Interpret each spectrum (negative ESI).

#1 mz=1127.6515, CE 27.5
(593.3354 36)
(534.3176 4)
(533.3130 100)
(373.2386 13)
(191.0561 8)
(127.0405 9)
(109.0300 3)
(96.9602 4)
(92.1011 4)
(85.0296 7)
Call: Fragments with one fitting formula: 127.0405 C6H7O3-, 85.0296 C4H5O2-.

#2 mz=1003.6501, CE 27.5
(485.3285 100) C30H45O5-
(455.3173 46) C29H43O4-
(441.3392 13) C29H45O3-
(439.3216 27) C29H43O3-
(411.3270 21) C28H43O2-
(395.2964 18) C27H39O2-
(275.2031 9)
(97.0660 5) C6H9O-
Call: Best ion formula, uncertain: C60H91O12-. Confidence 0.70.

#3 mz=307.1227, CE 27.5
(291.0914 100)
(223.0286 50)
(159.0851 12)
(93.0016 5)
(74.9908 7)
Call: Tentative formulas, best first: C13H23O6S- (85% of fragment height).

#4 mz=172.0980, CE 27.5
(172.0982 14) C8H14NO3- (precursor)
(130.0874 100) C6H12NO2-
(128.1083 4) C7H14NO-
(93.0347 6) C6H5O-
Call: Tentatively N-acetyl-l-leucine, CC(=O)NC(CC(C)C)C(=O)O or a related isomer (C8H15NO3, [M-H]-). Likely class: Carboxylic acids and derivatives. Confidence 0.52.
Structure candidates for C8H15NO3 [M-H]-, most likely first: N-acetyl-l-leucine, CC(=O)NC(CC(C)C)C(=O)O 52%; N-Acetyl-allo-isoleucine, CCC(C)C(NC(C)=O)C(=O)O 19%; something else 29%

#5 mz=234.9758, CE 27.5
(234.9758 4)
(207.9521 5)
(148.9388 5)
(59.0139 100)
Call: Fragments with one fitting formula: 59.0139 C2H3O2-. Tentative formulas, best first: C5H4N2O7P- (70% of fragment height).

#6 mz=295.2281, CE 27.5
(295.2282 100) C18H31O3- (precursor)
(251.2382 3) C17H31O-
(207.0270 1)
(176.8165 1)
(151.1129 1) C10H15O-
(141.1285 1) C9H17O-
(125.0971 5) C8H13O-
(59.0139 2) C2H3O2-
(57.0345 1) C3H5O-
Call: Ion C18H31O3-, likely [M-H]- of C18H32O3; structure open. Likely class: Fatty Acyls. Confidence 0.98.

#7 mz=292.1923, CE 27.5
(200.1297 5) C10H18NO3-
(156.1396 100) C9H18NO-
Call: Likely Nonivamide, CCCCCCCCC(=O)NCc1ccc(O)c(OC)c1 (C17H27NO3, [M-H]-). Confidence 0.73.
Structure candidates for C17H27NO3 [M-H]-, most likely first: Nonivamide, CCCCCCCCC(=O)NCc1ccc(O)c(OC)c1 73%; Nordihydrocapsaicin, COc1cc(CNC(=O)CCCCCC(C)C)ccc1O 16%; something else 11%

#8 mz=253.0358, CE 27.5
(130.9985 20) C4H3O5-
(121.0297 87) C7H5O2-
(103.0038 36) C3H3O4-
(92.1016 4)
(87.0089 51) C3H3O3-
(59.0140 100) C2H3O2-
Call: [M-H]- of C11H10O7; best candidate, uncertain: Benzoyl meso-tartaric acid, O=C(OC(C(=O)O)C(O)C(=O)O)c1ccccc1. Likely class: Benzene and substituted derivatives. Confidence 0.67.
Structure candidates for C11H10O7 [M-H]-, most likely first: Benzoyl meso-tartaric acid, O=C(OC(C(=O)O)C(O)C(=O)O)c1ccccc1 67%; 4-benzoyloxy-2,3-dihydroxy-4-oxobutanoic acid, O=C(OC(=O)C(O)C(O)C(=O)O)c1ccccc1 8%; something else 25%

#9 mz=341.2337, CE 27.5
(341.2341 44) C19H33O5- (precursor)
(199.1346 18) C11H19O3-
(159.1031 9) C8H15O3-
(125.0973 100) C8H13O-
(123.0816 15) C8H11O-
(97.0660 23) C6H9O-
(59.0141 4) C2H3O2-
(57.0347 4)
Call: Best ion formula, uncertain: C19H33O5-. Confidence 0.82.

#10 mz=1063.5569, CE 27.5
(864.2992 55)
(513.2845 81)
(487.3438 100)
(367.0866 48)
(225.9704 44)
(193.9101 42)
(191.0562 55) C7H11O6-
Call: Tentatively Pneumocandin B0, CCC(C)CC(C)CCCCCCCCC(=O)NC1CC(O)C(O)NC(=O)C2C(O)CCN2C(=O)C(C(O)CC(N)=O)NC(=O)C(C(O)C(O)c2ccc(O)cc2)NC(=O)C2CC(O)CN2C(=O)C(C(C)O)NC1=O or a related isomer (C50H80N8O17, [M-H]-). Confidence 0.69.
Structure candidates for C50H80N8O17 [M-H]-, most likely first: Pneumocandin B0, CCC(C)CC(C)CCCCCCCCC(=O)NC1CC(O)C(O)NC(=O)C2C(O)CCN2C(=O)C(C(O)CC(N)=O)NC(=O)C(C(O)C(O)c2ccc(O)cc2)NC(=O)C2CC(O)CN2C(=O)C(C(C)O)NC1=O 69%; something else 31%

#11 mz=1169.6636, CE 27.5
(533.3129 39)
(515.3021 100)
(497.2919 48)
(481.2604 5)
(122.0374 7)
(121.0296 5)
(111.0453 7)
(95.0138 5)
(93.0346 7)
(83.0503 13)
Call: Fragments with one fitting formula: 111.0453 C6H7O2-, 93.0346 C6H5O-, 83.0503 C5H7O-.

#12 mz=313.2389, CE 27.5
(313.2390 100) C18H33O4- (precursor)
(311.2202 1)
(295.2281 17) C18H31O3-
(277.2163 2)
(169.1232 10) C10H17O2-
(143.1078 1) C8H15O2-
(59.0139 3) C2H3O2-
Call: A weak lead: FA 18:1;O2, C18H34O4, [M-H]-. Confidence 0.54.

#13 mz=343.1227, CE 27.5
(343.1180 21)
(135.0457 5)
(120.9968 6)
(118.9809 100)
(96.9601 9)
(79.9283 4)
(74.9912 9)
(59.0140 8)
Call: Fragments with one fitting formula: 59.0140 C2H3O2-. Tentative formulas, best first: C16H23O6S- (92% of fragment height).

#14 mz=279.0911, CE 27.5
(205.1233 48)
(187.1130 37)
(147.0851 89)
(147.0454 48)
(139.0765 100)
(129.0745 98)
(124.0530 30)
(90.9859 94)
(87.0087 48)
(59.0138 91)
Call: Tentative formulas, best first: C11H19O6S- (90% of fragment height). The first would be C11H20O6S as [M-H]-. If C11H19O6S-: peaks explained: 147.0851 C7H15OS-, 147.0454 C9H7O2-, 139.0765 C8H11O2-, 129.0745 C7H13S-, 90.9859 C2H3O2S-, 87.0087 C3H3O3-, 59.0138 C2H3O2-.

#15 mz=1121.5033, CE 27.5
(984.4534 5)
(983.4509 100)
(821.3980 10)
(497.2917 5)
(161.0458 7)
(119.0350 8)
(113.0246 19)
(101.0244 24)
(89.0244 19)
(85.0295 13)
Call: Fragments with one fitting formula: 161.0458 C6H9O5-, 119.0350 C4H7O4-, 113.0246 C5H5O3-, 101.0244 C4H5O3-, 89.0244 C3H5O3-, 85.0295 C4H5O2-. Commonly read as 113.0246 (hexuronic acid or hexose fragment), 89.0244 (lactate), though other structures fit.

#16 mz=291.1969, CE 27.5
(291.1970 100) C18H27O3- (precursor)
(273.1877 2)
(197.1184 3) C11H17O3-
(185.1182 18) C10H17O3-
(125.0972 8) C8H13O-
(121.1021 23) C9H13-
(93.0715 3) C7H9-
(80.8880 2)
(57.0345 2) C3H5O-
(54.0549 2)
Call: Likely the lipid FA 18:4;O (C18H28O3, [M-H]-). Confidence 0.78.

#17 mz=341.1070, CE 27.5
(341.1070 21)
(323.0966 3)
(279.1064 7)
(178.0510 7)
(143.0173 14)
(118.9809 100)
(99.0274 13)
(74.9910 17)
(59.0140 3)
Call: Tentative formulas, best first: C16H21O6S- (79% of fragment height).

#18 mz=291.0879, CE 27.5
(291.0871 7) C15H15O6- (precursor)
(163.0403 60) C9H7O3-
(145.0295 5) C9H5O2-
(119.0503 100) C8H7O-
Call: Ion C15H15O6-, likely [M-H]- of C15H16O6; structure open. Confidence 0.76.
Structure candidates for C15H16O6 [M-H]-, most likely first: O=C(C=Cc1ccc(O)cc1)OC1C(O)C=CC(O)C1O (in silico) 6%; O=C(C=Cc1ccc(O)cc1)OC1C=CC(O)C(O)C1O (in silico) 4%; something else 90%

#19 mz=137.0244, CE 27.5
(137.0245 100) C7H5O3- (precursor)
(109.0297 3) C6H5O2-
(108.0217 3)
(93.0346 65) C6H5O-
Call: [M-H]- of C7H6O3; best candidate, uncertain: Salicylic acid, O=C(O)c1ccccc1O. Confidence 0.52.
Structure candidates for C7H6O3 [M-H]-, most likely first: Salicylic acid, O=C(O)c1ccccc1O 52%; 4-Hydroxybenzoic acid, O=C(O)c1ccc(O)cc1 14%; O=C(O)C1=CC(=CO)C=C1 7%; 3-hydroxybenzoic acid, O=C(O)c1cccc(O)c1 6%; something else 21%

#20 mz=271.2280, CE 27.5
(271.2283 100) C16H31O3- (precursor)
(253.2176 2) C16H29O2-
(225.2231 6) C15H29O-
Call: Composition C16H31O3-; not identified further. Likely class: Fatty Acyls. Confidence 1.00.

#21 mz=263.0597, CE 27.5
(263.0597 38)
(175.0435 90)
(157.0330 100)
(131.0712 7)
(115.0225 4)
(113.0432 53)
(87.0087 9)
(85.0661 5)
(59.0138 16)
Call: Tentative formulas, best first: C10H15O6S- (93% of fragment height). The first would be C10H16O6S as [M-H]-. If C10H15O6S-: assigned ions: 175.0435 C7H11O3S-, 157.0330 C7H9O2S-, 131.0712 C6H11O3-, 113.0432 C6H9S-, 87.0087 C3H3O3-, 85.0661 C5H9O-, 59.0138 C2H3O2-.

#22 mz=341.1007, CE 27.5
(305.1551 45)
(177.0195 44) C9H5O4-
(135.0455 28) C8H7O2-
(133.0296 100) C8H5O2-
(130.0872 29)
(107.0503 31) C7H7O-
(105.0347 14) C7H5O-
(89.0246 37) C3H5O3-
(71.0139 41) C3H3O2-
(59.0139 69) C2H3O2-
Call: Best ion formula, uncertain: C12H22O9P-. The call may need more than this one scan. Confidence 0.56.

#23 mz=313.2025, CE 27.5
(313.2027 75) C17H29O5- (precursor)
(173.1185 36) C9H17O3-
(171.1030 100) C9H15O3-
(159.1026 29) C8H15O3-
(157.0873 89) C8H13O3-
(125.0973 79) C8H13O-
(123.0819 11) C8H11O-
(111.0816 39) C7H11O-
(97.0660 21) C6H9O-
(59.0139 32) C2H3O2-
Call: Best ion formula, uncertain: C17H29O5-. Confidence 0.58.

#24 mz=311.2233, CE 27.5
(311.2233 100) C18H31O4- (precursor)
(293.2125 14) C18H29O3-
(275.2014 5) C18H27O2-
(201.1134 10) C10H17O4-
(185.1183 10) C10H17O3-
(183.1028 7) C10H15O3-
(171.1029 83) C9H15O3-
(139.1132 13) C9H15O-
(127.1129 8) C8H15O-
(125.0972 7) C8H13O-
Call: Ion C18H31O4-, likely [M-H]- of C18H32O4; structure open. Confidence 0.98.
Structure candidates for C18H32O4 [M-H]-, most likely first: CCCCCC1OC1CC1OC1CCCCCCCC(=O)O 18%; something else 82%

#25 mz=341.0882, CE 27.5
(281.0672 4)
(179.0352 59) C9H7O4-
(161.0246 5) C9H5O3-
(135.0453 100) C8H7O2-
(134.0378 4)
(59.0138 4)
Call: [M-H]- of C15H18O9; probably Caffeic acid 3-glucoside, O=C(O)C=Cc1ccc(O)c(OC2OC(CO)C(O)C(O)C2O)c1 or a near isomer. Confidence 0.86.
Structure candidates for C15H18O9 [M-H]-, most likely first: Glucocaffeic acid, O=C(O)C=Cc1ccc(OC2OC(CO)C(O)C(O)C2O)c(O)c1 10%; Caffeic acid hexoside, O=C(C=Cc1ccc(O)c(O)c1)OC1OC(CO)C(O)C(O)C1O 10%; Caffeic acid 3-glucoside, O=C(O)C=Cc1ccc(O)c(OC2OC(CO)C(O)C(O)C2O)c1 6%; something else 74%

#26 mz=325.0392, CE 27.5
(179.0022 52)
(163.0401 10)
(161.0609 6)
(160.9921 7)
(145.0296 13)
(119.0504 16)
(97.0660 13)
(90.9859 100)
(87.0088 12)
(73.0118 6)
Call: Tentative formulas, best first: C14H13O7S- (100% of fragment height). The first would be C14H14O7S as [M-H]-. If C14H13O7S-: fragments: 179.0022 C5H7O5S-, 163.0401 C9H7O3-, 161.0609 C10H9O2-, 160.9921 C5H5O4S-, 145.0296 C9H5O2-, 119.0504 C8H7O-, 97.0660 C6H9O-, 90.9859 C2H3O2S-, 87.0088 C3H3O3-, 73.0118 C3H5S-.

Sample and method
Organism listed for the study: Crataegus pinnatifida
Acquired on: Q Exactive
Title: Reference metabolome of Crataegus pinnatifida, several tissues, redundant spectra removed
